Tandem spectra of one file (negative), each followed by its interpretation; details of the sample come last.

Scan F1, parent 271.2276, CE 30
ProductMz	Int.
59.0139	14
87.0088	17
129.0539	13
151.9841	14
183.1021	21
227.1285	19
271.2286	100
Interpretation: Ion formula C16H31O3-; adduct and structure open. This scan alone may not settle the call. The spectrum may be mixed. Eluted at 2.8 min.

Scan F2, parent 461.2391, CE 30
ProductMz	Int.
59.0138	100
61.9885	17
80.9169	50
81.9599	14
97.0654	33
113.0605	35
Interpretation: Ion formula C22H37O10-; adduct and structure open. This scan alone may not settle the call. Confidence 0.93. The spectrum may be mixed. Eluted at 2.8 min.
Peaks: 59.0138 C2H3O2-; 97.0654 C6H9O-; 113.0605 C6H9O2-

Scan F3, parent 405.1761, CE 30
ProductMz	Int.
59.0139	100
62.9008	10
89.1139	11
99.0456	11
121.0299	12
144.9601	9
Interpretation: Best ion formula, uncertain: C18H29O10-. Confidence 0.65. The spectrum may be mixed. Eluted at 2.8 min.
Peaks: 59.0139 C2H3O2-; 99.0456 C5H7O2-; 121.0299 C7H5O2-

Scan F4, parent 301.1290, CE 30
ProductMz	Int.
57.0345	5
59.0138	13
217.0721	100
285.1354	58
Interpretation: Best ion formula, uncertain: C14H21O7-. This scan alone may not settle the call. Confidence 0.88. The spectrum may be mixed. Eluted at 2.8 min.
Peaks: 57.0345 C3H5O-; 59.0138 C2H3O2-; 217.0721 C9H13O6- (C5H8O lost)

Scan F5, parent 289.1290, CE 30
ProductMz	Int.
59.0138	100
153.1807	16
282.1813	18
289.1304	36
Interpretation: Best ion formula, uncertain: C13H21O7-. Confidence 0.65. Eluted at 2.8 min.
Peaks: 59.0138 C2H3O2-; 289.1304 C13H21O7- precursor

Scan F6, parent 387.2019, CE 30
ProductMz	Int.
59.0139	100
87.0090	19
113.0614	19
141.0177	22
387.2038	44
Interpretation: Best ion formula, uncertain: C19H31O8-. Confidence 0.90. The spectrum may be mixed. Eluted at 2.8 min.
Peaks: 59.0139 C2H3O2-; 87.0090 C3H3O3-; 113.0614 C6H9O2-; 387.2038 C19H31O8- precursor

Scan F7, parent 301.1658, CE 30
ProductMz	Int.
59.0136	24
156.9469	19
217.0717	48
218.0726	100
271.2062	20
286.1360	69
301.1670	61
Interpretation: Best ion formula, uncertain: C15H25O6-. This ion alone may not settle the call. Much of the strong signal is not assigned to this ion. Eluted at 2.8 min.

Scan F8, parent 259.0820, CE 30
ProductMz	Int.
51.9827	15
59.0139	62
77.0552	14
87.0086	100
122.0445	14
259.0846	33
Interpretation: C11H15O7-; most likely C11H16O7 as [M-H]-. No structure assigned. Confidence 0.77. The spectrum may be mixed. Eluted at 2.8 min.
Chance of each structure for C11H16O7 [M-H]-: CC(=O)OC1C(C)OC(O)(C(C)=O)C1(O)C(C)=O 9%; CC(=O)C1(O)OC(C)C(O)(C(C)=O)C1(O)C(C)=O 4%; not listed 87%
Peaks: 59.0139 C2H3O2-; 87.0086 C3H3O3-; 259.0846 C11H15O7- precursor

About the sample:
Acquired on: Thermo Orbitrap ID-X Tribrid
Sample: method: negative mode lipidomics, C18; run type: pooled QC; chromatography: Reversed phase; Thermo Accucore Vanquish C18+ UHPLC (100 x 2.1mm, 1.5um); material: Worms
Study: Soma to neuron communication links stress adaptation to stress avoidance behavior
